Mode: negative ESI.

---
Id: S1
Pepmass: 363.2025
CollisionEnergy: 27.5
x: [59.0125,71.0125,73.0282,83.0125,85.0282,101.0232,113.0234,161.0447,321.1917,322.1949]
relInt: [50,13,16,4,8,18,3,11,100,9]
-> C17H31O8-; most likely C17H32O8 as [M-H]-. No structure assigned.

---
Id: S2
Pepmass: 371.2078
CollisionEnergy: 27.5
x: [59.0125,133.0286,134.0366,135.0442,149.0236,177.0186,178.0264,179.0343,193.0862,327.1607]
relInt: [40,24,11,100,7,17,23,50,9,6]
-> Ion formula probably C19H31O7-.

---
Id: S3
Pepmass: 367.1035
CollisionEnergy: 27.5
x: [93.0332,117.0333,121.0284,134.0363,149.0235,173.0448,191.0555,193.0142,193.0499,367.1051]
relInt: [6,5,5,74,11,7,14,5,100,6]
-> [M-H]- of C17H20O9; a weak lead is 3-O-Feruloylquinic acid, COc1cc(C=CC(=O)OC2CC(O)(C(=O)O)CC(O)C2O)ccc1O or something close to it. The call may need more than this one scan.
Structure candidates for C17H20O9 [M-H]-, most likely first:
3-O-Feruloylquinic acid, COc1cc(C=CC(=O)OC2CC(O)(C(=O)O)CC(O)C2O)ccc1O: 0.27
4-Feruloylquinic acid, COc1cc(C=CC(=O)OC2C(O)CC(O)(C(=O)O)CC2O)ccc1O: 0.18
COc1ccc(C=CC(=O)OC2C(O)CC(O)(C(=O)O)CC2O)cc1O: 0.09
COc1ccc(C=CC(=O)OC2CC(O)(C(=O)O)CC(O)C2O)cc1O: 0.06
Methyl chlorogenate, COC(=O)C1(O)CC(O)C(O)C(OC(=O)C=Cc2ccc(O)c(O)c2)C1: 0.05
something else: 0.35
Peak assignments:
m/z 367.1051 C17H19O9- (precursor)
m/z 193.0499 C10H9O4-
m/z 193.0142 C9H5O5-
m/z 191.0555 C7H11O6-
m/z 173.0448 C7H9O5-

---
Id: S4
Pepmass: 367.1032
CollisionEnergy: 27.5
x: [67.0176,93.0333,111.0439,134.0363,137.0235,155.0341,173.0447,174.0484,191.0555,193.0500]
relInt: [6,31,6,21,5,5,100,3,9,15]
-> Ion formula probably C17H19O9-. The call may need more than this one scan.

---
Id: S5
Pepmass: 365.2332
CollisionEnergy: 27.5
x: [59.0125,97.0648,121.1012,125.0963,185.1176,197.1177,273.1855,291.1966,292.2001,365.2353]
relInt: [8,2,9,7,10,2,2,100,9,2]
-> Formula candidates: C21H33O5- 0.51. Top candidate: [M-H]- of C21H34O5. If C21H33O5-: fragments: 291.1966 C18H27O3-, 185.1176 C10H17O3-. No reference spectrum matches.

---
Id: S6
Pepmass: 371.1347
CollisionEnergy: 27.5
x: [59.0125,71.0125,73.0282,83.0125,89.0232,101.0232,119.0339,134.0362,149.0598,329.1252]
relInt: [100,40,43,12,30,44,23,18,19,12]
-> Ion formula probably C17H23O9-. The call may need more than this one scan.

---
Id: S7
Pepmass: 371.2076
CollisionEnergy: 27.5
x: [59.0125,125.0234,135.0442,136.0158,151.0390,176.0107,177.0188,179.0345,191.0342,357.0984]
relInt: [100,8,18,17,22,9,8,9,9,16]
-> Ion formula C19H31O7-; adduct and structure open.

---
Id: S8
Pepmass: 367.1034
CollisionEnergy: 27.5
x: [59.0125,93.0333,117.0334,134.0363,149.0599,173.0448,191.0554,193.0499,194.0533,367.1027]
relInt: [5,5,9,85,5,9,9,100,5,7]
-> [M-H]- of C17H20O9; a weak lead is 3-O-Feruloylquinic acid, COc1cc(C=CC(=O)OC2CC(O)(C(=O)O)CC(O)C2O)ccc1O or something close to it. The call may need more than this one scan.
Structure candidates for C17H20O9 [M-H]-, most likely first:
3-O-Feruloylquinic acid, COc1cc(C=CC(=O)OC2CC(O)(C(=O)O)CC(O)C2O)ccc1O: 0.27
4-Feruloylquinic acid, COc1cc(C=CC(=O)OC2C(O)CC(O)(C(=O)O)CC2O)ccc1O: 0.18
COc1ccc(C=CC(=O)OC2C(O)CC(O)(C(=O)O)CC2O)cc1O: 0.09
COc1ccc(C=CC(=O)OC2CC(O)(C(=O)O)CC(O)C2O)cc1O: 0.06
Methyl chlorogenate, COC(=O)C1(O)CC(O)C(O)C(OC(=O)C=Cc2ccc(O)c(O)c2)C1: 0.05
something else: 0.35
Peak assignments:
m/z 367.1027 C17H19O9- (precursor)
m/z 193.0499 C10H9O4-
m/z 191.0554 C7H11O6-
m/z 173.0448 C7H9O5-

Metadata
Species named by the depositors: Liriodendron chinense
Acquired on: Q Exactive
Dataset: Reference metabolome of Liriodendron chinense, several tissues, redundant spectra removed
